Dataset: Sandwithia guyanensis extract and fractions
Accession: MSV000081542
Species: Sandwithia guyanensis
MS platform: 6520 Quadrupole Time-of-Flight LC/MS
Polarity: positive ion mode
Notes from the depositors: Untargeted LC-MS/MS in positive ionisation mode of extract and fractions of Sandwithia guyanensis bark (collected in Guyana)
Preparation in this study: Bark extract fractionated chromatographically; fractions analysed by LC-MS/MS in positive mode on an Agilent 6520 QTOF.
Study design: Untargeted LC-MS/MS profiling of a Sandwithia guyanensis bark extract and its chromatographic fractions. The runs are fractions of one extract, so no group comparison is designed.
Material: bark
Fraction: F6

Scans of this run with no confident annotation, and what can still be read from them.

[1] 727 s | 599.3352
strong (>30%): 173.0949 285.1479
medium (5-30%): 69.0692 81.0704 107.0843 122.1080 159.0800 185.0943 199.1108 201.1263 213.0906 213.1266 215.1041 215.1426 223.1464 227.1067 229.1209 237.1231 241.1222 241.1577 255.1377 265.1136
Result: Fragments with one fitting formula: 81.0704 C6H9+, 69.0692 C5H9+. Formula: undetermined. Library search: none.

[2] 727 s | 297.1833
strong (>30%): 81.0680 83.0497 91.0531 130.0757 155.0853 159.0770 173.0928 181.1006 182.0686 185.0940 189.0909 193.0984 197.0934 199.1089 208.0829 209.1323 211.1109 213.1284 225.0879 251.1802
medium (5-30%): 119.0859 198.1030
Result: Tentative composition C20H25O2+.

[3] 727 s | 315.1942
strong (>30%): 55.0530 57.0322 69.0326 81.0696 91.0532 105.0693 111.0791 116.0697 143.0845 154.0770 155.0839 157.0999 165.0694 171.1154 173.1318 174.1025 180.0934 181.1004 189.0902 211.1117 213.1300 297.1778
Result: Composition C20H27O3+; not identified further.

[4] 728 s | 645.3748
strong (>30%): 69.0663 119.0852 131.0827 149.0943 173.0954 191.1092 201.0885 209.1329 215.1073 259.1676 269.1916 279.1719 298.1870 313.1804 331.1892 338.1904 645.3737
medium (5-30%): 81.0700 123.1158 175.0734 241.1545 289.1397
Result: Fragments with one fitting formula: 119.0852 C9H11+, 81.0700 C6H9+. Formula: undetermined. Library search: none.

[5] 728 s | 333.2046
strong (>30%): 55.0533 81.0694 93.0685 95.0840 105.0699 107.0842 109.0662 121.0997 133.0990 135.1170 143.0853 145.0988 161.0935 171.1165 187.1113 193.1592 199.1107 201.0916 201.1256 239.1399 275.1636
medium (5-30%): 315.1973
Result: Ion C20H29O4+, likely [M+H]+ of C20H28O4; structure open.

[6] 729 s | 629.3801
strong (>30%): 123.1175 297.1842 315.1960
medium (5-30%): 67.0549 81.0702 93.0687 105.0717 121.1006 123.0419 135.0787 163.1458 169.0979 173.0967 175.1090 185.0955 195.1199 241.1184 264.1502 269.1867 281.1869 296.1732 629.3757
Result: The ion at 315.1960 would be the monomer if this is a proton-bound dimer. Fragments with one fitting formula: 123.1175 C9H15+, 81.0702 C6H9+, 67.0549 C5H7+. Formula: undetermined. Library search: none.

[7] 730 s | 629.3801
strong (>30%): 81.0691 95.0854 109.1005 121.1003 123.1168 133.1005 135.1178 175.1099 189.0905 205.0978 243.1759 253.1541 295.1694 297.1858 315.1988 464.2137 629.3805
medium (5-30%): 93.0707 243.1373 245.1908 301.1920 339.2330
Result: Fragments with one fitting formula: 133.1005 C10H13+, 123.1168 C9H15+, 109.1005 C8H13+, 95.0854 C7H11+. Formula: undetermined. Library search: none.

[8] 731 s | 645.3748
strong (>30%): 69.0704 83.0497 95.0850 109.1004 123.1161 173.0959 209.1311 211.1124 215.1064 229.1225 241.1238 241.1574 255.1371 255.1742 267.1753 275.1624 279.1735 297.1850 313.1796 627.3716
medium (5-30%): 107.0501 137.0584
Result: Fragments with one fitting formula: 123.1161 C9H15+, 95.0850 C7H11+, 83.0497 C5H7O+, 69.0704 C5H9+. Formula: undetermined. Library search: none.

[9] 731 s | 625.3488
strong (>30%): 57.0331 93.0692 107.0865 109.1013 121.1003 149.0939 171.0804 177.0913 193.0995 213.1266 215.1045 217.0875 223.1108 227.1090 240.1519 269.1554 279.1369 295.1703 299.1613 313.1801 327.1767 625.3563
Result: Fragments with one fitting formula: 109.1013 C8H13+, 57.0331 C3H5O+. Formula: undetermined. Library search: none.

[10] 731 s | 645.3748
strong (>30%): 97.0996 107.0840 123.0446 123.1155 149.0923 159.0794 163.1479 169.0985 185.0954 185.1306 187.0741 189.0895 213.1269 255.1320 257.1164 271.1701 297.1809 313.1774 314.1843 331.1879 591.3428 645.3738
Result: Fragments with one fitting formula: 163.1479 C12H19+, 149.0923 C5H13N2O3+, 123.0446 C7H7O2+. Formula: undetermined. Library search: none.

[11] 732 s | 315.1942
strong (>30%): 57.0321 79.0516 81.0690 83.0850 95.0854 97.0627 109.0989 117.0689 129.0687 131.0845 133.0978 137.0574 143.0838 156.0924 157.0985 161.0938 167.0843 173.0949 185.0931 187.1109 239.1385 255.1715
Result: Composition C20H27O3+; not identified further. Some main peaks are unassigned, so the spectrum may be mixed.

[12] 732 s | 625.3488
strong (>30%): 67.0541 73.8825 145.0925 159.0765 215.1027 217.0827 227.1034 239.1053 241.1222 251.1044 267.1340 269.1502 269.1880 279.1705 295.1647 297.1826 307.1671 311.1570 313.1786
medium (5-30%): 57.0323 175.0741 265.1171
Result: The ion at 313.1786 would be the monomer if this is a proton-bound dimer. Fragments with one fitting formula: 159.0765 C6H11N2O3+, 67.0541 C5H7+. Formula: undetermined. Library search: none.

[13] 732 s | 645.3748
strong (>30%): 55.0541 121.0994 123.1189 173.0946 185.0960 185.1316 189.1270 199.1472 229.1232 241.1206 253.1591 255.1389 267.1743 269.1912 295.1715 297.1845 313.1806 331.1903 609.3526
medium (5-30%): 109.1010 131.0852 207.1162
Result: Fragments with one fitting formula: 131.0852 C10H11+, 109.1010 C8H13+, 55.0541 C4H7+. Formula: undetermined. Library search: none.

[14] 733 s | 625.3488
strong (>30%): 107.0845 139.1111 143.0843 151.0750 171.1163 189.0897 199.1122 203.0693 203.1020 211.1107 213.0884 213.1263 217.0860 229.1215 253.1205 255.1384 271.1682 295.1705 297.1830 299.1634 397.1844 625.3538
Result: Fragments with one fitting formula: 171.1163 C13H15+. Formula: undetermined. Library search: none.

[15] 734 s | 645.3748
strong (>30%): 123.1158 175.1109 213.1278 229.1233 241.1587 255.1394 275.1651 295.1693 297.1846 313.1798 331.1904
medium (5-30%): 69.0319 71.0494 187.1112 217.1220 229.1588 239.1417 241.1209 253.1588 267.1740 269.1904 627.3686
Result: Losses from the precursor: H2O to 627.3686. Fragments with one fitting formula: 71.0494 C4H7O+. Formula: undetermined. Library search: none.

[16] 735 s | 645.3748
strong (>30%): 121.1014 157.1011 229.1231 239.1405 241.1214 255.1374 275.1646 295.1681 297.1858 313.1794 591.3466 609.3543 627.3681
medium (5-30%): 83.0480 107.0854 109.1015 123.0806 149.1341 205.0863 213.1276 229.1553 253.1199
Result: Losses from the precursor: H2O to 627.3681, 3 H2O to 591.3466. Fragments with one fitting formula: 157.1011 C12H13+, 123.0806 C8H11O+, 109.1015 C8H13+, 107.0854 C8H11+. Formula: undetermined. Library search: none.

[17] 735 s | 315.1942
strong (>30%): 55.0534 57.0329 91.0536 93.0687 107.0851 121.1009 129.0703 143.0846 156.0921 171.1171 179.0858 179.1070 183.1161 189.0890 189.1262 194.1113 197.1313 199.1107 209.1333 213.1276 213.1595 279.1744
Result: Composition C20H27O3+; not identified further.

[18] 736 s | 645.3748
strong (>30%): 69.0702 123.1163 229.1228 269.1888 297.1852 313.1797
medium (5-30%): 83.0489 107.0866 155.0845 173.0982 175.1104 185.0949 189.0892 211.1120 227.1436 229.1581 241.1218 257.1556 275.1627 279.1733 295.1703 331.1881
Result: Fragments with one fitting formula: 123.1163 C9H15+, 69.0702 C5H9+. Formula: undetermined. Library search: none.

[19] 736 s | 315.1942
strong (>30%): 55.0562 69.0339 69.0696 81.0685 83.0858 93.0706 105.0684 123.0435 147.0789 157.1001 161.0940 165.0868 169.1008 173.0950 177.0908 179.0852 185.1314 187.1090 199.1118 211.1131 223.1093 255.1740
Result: Composition C20H27O3+; not identified further.

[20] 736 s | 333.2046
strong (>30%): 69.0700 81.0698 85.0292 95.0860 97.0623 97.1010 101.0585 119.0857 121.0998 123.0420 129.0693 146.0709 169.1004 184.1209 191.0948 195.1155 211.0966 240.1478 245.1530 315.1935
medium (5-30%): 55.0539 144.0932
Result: Ion C20H29O4+, likely [M+H]+ of C20H28O4; structure open.

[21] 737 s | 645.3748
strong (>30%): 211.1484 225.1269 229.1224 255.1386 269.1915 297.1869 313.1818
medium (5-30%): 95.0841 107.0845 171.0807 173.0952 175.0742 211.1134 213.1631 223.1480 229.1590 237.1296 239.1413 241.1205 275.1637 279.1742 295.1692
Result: Formula: undetermined. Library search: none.

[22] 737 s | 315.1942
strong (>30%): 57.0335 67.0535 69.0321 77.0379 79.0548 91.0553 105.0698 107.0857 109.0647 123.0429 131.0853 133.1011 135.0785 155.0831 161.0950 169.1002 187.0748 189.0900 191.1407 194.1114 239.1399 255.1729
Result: Composition C20H27O3+; not identified further.
